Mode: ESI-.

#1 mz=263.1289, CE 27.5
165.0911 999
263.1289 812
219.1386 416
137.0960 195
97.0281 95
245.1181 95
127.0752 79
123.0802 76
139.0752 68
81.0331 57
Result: Composition C15H19O4-; not identified further.

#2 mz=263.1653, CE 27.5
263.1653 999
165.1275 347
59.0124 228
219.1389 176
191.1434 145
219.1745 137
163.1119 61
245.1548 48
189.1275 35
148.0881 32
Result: Losses from the precursor: H2O to 245.1548. Formula: undetermined. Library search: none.

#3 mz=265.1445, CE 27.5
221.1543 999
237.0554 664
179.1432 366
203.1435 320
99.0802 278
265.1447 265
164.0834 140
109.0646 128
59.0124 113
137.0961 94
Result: Composition C15H21O4-; not identified further.

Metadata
Organism listed for the study: Ginkgo biloba
Acquired on: Q Exactive
Title: Reference metabolome of Ginkgo biloba, several tissues, redundant spectra removed
